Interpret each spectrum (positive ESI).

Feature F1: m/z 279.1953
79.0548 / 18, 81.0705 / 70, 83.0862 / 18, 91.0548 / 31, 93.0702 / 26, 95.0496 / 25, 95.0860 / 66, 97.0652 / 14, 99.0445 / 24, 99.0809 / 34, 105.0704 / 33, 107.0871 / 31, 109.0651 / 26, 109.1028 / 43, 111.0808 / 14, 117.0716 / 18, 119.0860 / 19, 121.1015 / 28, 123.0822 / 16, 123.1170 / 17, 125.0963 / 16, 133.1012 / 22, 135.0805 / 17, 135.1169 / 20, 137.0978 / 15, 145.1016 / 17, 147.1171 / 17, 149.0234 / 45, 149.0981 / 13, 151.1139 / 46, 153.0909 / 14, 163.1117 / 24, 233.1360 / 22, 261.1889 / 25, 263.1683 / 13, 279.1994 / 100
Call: Small ions: 163.1117 C11H15O+, 147.1171 C11H15+, 145.1016 C11H13+, 135.1169 C10H15+, 133.1012 C10H13+, 123.1170 C9H15+, 119.0860 C9H11+, 111.0808 C7H11O+, 109.0651 C7H9O+, 105.0704 C8H9+, 99.0809 C6H11O+, 99.0445 C5H7O2+, 97.0652 C6H9O+, 95.0860 C7H11+, 95.0496 C6H7O+, 93.0702 C7H9+, 91.0548 C7H7+, 83.0862 C6H11+, 81.0705 C6H9+, 79.0548 C6H7+. No confident formula. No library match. Observed at 269 s.

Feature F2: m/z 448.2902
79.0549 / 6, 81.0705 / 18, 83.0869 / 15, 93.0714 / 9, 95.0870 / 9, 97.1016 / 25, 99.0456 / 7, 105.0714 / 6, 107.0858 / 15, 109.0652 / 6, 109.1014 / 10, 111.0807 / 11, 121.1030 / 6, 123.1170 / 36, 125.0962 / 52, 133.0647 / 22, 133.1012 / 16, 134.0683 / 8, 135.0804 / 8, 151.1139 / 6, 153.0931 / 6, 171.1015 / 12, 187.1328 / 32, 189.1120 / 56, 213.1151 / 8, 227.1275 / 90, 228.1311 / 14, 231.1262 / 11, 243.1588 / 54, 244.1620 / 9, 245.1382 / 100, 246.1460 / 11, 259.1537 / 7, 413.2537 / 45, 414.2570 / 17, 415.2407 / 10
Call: Tentative composition C22H42NO8+. Observed at 264 s.
Peak assignments: 413.2537 C22H37O7+ (loss of H2O + NH3); 259.1537 C13H23O5+ (loss of C9H19NO3); 245.1382 C12H21O5+; 243.1588 C13H23O4+; 231.1262 C14H17NO2+•; 227.1275 C12H19O4+; 189.1120 C9H17O4+; 187.1328 C10H19O3+; 171.1015 C9H15O3+; 133.1012 C10H13+; 133.0647 C9H9O+; 123.1170 C9H15+; 111.0807 C7H11O+; 109.1014 C8H13+; 109.0652 C7H9O+; 107.0858 C8H11+; 97.1016 C7H13+; 81.0705 C6H9+; 79.0549 C6H7+

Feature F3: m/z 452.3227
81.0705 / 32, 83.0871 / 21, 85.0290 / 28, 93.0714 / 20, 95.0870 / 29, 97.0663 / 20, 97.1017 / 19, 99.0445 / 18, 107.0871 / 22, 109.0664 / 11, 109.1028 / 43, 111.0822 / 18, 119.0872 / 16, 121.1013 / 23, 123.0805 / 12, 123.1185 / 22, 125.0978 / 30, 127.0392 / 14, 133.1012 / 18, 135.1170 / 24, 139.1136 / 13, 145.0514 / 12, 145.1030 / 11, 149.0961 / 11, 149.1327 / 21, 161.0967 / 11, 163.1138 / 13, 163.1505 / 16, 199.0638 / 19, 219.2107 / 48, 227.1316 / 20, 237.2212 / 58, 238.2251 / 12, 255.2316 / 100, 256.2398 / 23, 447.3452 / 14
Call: Small ions: 149.1327 C11H17+, 149.0961 C10H13O+, 135.1170 C10H15+, 133.1012 C10H13+, 127.0392 C6H7O3+, 99.0445 C5H7O2+, 97.1017 C7H13+, 85.0290 C4H5O2+, 81.0705 C6H9+. Formula candidates: C22H46NO8+ 0.39. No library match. Observed at 273 s.

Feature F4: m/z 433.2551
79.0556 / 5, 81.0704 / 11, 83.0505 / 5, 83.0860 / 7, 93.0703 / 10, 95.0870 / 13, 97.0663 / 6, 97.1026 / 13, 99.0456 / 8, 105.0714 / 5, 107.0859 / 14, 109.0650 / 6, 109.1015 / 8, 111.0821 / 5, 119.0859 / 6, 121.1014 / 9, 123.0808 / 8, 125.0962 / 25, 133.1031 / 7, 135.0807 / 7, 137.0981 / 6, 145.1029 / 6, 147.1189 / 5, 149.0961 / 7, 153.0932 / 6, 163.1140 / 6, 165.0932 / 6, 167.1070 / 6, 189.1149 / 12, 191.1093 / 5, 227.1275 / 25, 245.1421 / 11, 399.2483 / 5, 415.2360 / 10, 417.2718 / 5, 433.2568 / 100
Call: Small ions: 149.0961 C10H13O+, 119.0859 C9H11+, 109.1015 C8H13+, 109.0650 C7H9O+, 107.0859 C8H11+, 93.0703 C7H9+, 83.0860 C6H11+, 81.0704 C6H9+. No confident formula. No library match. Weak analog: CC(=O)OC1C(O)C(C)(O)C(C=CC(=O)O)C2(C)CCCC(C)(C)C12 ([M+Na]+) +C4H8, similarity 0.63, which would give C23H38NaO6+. Observed at 273 s.

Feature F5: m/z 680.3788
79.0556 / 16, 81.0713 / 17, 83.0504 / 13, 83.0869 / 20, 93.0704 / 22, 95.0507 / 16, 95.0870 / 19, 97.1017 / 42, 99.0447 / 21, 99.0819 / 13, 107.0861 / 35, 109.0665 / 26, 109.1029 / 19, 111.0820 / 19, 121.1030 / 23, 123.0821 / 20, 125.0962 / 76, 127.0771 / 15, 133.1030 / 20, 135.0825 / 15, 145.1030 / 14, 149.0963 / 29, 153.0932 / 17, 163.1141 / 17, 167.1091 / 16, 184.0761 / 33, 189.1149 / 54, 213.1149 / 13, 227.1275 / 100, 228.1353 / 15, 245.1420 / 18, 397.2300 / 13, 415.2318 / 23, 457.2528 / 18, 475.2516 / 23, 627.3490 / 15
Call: Small ions: 149.0963 C10H13O+, 107.0861 C8H11+, 99.0447 C5H7O2+, 97.1017 C7H13+, 93.0704 C7H9+. No confident formula. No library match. Observed at 274 s.

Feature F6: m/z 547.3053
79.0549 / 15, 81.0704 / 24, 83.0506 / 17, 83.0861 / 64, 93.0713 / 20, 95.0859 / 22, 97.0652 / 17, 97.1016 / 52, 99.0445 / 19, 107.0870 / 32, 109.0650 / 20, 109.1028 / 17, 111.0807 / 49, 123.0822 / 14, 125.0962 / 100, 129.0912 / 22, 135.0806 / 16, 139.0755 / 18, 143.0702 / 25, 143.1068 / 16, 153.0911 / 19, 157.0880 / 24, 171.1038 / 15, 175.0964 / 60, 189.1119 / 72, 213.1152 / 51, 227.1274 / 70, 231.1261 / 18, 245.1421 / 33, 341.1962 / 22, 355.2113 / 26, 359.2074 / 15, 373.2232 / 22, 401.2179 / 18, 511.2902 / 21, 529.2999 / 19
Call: Small ions: 143.1068 C8H15O2+, 143.0702 C7H11O3+, 129.0912 C7H13O2+, 111.0807 C7H11O+, 109.0650 C7H9O+, 99.0445 C5H7O2+, 97.1016 C7H13+, 97.0652 C6H9O+, 95.0859 C7H11+, 83.0861 C6H11+, 81.0704 C6H9+, 79.0549 C6H7+. No confident formula. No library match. Observed at 269 s.

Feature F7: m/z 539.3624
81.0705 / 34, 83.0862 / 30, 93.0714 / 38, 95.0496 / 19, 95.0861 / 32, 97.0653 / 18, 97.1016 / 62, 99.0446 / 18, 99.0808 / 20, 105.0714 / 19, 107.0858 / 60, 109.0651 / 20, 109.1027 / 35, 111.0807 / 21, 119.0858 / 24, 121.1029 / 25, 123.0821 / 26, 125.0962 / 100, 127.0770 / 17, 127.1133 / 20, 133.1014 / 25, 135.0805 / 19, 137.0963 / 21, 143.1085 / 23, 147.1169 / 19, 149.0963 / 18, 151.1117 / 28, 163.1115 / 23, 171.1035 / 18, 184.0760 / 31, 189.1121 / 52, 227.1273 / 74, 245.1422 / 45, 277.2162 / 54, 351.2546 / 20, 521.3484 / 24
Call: Small ions: 151.1117 C10H15O+, 149.0963 C10H13O+, 147.1169 C11H15+, 137.0963 C9H13O+, 133.1014 C10H13+, 119.0858 C9H11+, 111.0807 C7H11O+, 109.0651 C7H9O+, 107.0858 C8H11+, 99.0808 C6H11O+, 99.0446 C5H7O2+, 97.1016 C7H13+, 97.0653 C6H9O+, 95.0861 C7H11+, 95.0496 C6H7O+, 83.0862 C6H11+, 81.0705 C6H9+. No confident formula. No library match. Observed at 270 s.

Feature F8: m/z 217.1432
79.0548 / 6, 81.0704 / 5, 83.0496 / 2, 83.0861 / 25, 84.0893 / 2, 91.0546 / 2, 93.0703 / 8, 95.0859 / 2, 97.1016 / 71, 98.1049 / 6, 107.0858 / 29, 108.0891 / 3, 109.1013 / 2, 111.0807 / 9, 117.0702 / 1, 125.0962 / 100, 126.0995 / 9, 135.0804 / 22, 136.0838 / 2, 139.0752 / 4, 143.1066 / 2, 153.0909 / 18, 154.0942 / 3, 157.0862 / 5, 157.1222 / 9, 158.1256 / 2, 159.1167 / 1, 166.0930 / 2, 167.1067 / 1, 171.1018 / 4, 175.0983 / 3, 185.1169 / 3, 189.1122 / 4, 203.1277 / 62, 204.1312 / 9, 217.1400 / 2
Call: [M+H]+ of C11H20O4, probably Dimethyl azelate, COC(=O)CCCCCCCC(=O)OC. Likely class: Fatty Acyls. (p = 0.71). Observed at 277 s.
Peak assignments: 203.1277 C10H19O4+ (loss of CH2); 189.1122 C9H17O4+ (loss of C2H4); 157.1222 C9H17O2+ (*CCCCCCCC(=O)OC); 157.0862 C8H13O3+ (loss of C3H8O); 153.0909 C9H13O2+ (loss of C2H8O2); 139.0752 C8H11O2+ (loss of C3H10O2); 111.0807 C7H11O+ (loss of C4H10O3); 107.0858 C8H11+ (loss of C3H10O4); 97.1016 C7H13+ (loss of C4H8O4); 93.0703 C7H9+ (loss of C4H12O4); 83.0861 C6H11+ (loss of C5H10O4); 81.0704 C6H9+ (loss of C5H12O4); 79.0548 C6H7+ (loss of C5H14O4)
Structure candidates for C11H20O4 [M+H]+, most likely first: Dimethyl azelate, COC(=O)CCCCCCCC(=O)OC 0.71; 10-Methoxy-10-oxodecanoic acid, COC(=O)CCCCCCCCC(=O)O 0.04; not listed 0.25

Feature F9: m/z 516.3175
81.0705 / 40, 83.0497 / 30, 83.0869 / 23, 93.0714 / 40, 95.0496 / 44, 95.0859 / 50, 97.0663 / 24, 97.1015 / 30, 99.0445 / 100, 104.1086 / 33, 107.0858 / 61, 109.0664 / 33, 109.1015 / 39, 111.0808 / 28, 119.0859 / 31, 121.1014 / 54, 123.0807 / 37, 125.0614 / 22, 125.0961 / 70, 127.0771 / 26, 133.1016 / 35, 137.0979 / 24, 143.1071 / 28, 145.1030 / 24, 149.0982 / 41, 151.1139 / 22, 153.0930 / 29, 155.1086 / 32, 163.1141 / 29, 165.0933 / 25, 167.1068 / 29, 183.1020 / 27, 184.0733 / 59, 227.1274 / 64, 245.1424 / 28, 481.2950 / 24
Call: Small ions: 143.1071 C8H15O2+, 133.1016 C10H13+, 119.0859 C9H11+, 111.0808 C7H11O+, 109.1015 C8H13+, 107.0858 C8H11+, 99.0445 C5H7O2+, 97.1015 C7H13+, 95.0859 C7H11+, 95.0496 C6H7O+, 83.0497 C5H7O+, 81.0705 C6H9+. No confident formula. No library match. Observed at 266 s.

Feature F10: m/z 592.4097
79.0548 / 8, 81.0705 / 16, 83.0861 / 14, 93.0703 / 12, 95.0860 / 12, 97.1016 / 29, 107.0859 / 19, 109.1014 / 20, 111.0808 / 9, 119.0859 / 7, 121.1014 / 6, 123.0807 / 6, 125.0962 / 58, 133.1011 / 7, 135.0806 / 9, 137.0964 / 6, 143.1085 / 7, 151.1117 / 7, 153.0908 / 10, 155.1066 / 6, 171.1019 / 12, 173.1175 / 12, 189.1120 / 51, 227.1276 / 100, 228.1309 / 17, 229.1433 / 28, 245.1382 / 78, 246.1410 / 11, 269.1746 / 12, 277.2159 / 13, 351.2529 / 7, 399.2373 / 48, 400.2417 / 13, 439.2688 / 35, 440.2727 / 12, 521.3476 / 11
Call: Small ions: 173.1175 C9H17O3+, 171.1019 C9H15O3+, 155.1066 C9H15O2+, 151.1117 C10H15O+, 137.0964 C9H13O+, 133.1011 C10H13+, 119.0859 C9H11+, 111.0808 C7H11O+, 109.1014 C8H13+, 107.0859 C8H11+, 97.1016 C7H13+, 95.0860 C7H11+, 93.0703 C7H9+, 83.0861 C6H11+, 81.0705 C6H9+, 79.0548 C6H7+. No confident formula. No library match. Observed at 271 s.

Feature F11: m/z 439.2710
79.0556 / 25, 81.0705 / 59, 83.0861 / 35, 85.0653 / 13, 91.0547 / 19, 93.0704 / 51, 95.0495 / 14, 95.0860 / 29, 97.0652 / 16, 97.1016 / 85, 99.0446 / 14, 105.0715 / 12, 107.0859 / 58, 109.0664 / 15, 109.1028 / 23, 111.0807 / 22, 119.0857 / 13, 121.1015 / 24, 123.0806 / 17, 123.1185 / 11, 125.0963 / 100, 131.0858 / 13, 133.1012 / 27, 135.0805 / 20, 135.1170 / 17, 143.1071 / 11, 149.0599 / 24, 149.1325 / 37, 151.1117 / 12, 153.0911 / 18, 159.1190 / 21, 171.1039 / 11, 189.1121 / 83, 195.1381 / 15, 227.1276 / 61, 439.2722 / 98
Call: Small ions: 151.1117 C10H15O+, 149.1325 C11H17+, 143.1071 C8H15O2+, 135.1170 C10H15+, 133.1012 C10H13+, 131.0858 C10H11+, 119.0857 C9H11+, 111.0807 C7H11O+, 107.0859 C8H11+, 99.0446 C5H7O2+, 97.1016 C7H13+, 97.0652 C6H9O+, 95.0860 C7H11+, 95.0495 C6H7O+, 93.0704 C7H9+, 91.0547 C7H7+, 85.0653 C5H9O+, 83.0861 C6H11+, 81.0705 C6H9+. No confident formula. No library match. Observed at 271 s.

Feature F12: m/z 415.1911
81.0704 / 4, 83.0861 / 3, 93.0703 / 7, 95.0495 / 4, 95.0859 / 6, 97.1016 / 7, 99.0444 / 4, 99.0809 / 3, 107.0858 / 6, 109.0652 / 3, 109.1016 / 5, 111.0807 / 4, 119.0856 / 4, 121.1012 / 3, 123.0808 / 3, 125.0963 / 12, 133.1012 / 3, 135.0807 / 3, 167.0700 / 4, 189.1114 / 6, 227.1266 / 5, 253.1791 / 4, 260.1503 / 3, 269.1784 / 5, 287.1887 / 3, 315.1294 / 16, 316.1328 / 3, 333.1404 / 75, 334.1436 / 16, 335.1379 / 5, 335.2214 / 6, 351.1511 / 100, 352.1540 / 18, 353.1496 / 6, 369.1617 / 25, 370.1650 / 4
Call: Small ions: 107.0858 C8H11+, 97.1016 C7H13+, 95.0859 C7H11+, 93.0703 C7H9+. No confident formula. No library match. Observed at 277 s.

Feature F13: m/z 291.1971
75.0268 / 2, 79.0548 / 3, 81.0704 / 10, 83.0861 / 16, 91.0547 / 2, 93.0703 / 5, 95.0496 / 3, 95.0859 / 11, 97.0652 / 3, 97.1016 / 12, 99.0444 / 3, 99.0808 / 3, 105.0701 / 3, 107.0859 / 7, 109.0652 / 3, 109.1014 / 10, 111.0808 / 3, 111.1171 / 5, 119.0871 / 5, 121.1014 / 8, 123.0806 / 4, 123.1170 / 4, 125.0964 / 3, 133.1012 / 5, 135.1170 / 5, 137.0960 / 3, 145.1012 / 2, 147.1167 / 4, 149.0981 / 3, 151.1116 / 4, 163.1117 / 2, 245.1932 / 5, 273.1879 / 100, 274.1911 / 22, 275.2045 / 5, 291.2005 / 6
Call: Losses from the precursor: H2O to 273.1879. Small ions: 133.1012 C10H13+, 109.1014 C8H13+, 107.0859 C8H11+, 97.1016 C7H13+, 95.0859 C7H11+, 93.0703 C7H9+, 83.0861 C6H11+, 81.0704 C6H9+. No confident formula. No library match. Observed at 265 s.

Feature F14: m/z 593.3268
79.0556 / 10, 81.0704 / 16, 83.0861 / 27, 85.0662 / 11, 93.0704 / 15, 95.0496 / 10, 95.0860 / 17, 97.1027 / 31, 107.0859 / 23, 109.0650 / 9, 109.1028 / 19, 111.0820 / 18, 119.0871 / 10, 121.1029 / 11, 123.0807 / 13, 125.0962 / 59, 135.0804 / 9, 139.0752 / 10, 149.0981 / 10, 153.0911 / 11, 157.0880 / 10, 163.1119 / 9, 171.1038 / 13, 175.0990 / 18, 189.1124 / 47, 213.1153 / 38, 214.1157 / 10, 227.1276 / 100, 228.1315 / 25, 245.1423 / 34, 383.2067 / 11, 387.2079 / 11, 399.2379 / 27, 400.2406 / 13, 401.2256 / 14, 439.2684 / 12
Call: Small ions: 163.1119 C11H15O+, 109.0650 C7H9O+, 107.0859 C8H11+, 95.0860 C7H11+, 95.0496 C6H7O+, 93.0704 C7H9+, 83.0861 C6H11+, 81.0704 C6H9+. No confident formula. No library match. Observed at 275 s.

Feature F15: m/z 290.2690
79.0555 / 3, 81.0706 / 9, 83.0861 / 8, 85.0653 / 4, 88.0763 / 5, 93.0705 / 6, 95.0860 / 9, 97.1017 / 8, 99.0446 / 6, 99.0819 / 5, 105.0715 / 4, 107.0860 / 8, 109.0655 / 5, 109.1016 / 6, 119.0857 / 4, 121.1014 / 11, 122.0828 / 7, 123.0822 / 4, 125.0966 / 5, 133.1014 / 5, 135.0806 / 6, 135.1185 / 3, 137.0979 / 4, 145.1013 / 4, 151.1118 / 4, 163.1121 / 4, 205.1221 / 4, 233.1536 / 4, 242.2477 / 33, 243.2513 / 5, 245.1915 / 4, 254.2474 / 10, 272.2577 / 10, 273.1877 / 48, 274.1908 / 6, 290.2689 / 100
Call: Tentative composition C16H36NO3+. (p = 0.59). Observed at 269 s.
Peak assignments: 290.2689 C16H36NO3+ precursor; 272.2577 C16H34NO2+ (loss of H2O); 254.2474 C16H32NO+ (loss of 2 H2O); 242.2477 C15H32NO+ (loss of CH4O2); 151.1118 C10H15O+ (loss of C6H21NO2); 133.1014 C10H13+ (loss of C6H23NO3); 119.0857 C9H11+ (loss of C7H25NO3); 109.1016 C8H13+ (loss of C8H23NO3); 109.0655 C7H9O+ (loss of C9H27NO2); 107.0860 C8H11+ (loss of C8H25NO3); 99.0446 C5H7O2+ (loss of C11H29NO); 97.1017 C7H13+ (loss of C9H23NO3); 95.0860 C7H11+ (loss of C9H25NO3); 93.0705 C7H9+ (loss of C9H27NO3); 88.0763 C4H10NO+; 85.0653 C5H9O+; 83.0861 C6H11+; 81.0706 C6H9+

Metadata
Species: Homo sapiens
MS platform: Q Exactive
Preparation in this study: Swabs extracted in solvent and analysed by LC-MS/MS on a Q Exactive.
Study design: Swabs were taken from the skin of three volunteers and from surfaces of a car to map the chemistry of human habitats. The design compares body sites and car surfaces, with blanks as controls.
Material: skin swab
Dataset: MS Group 3 through 3
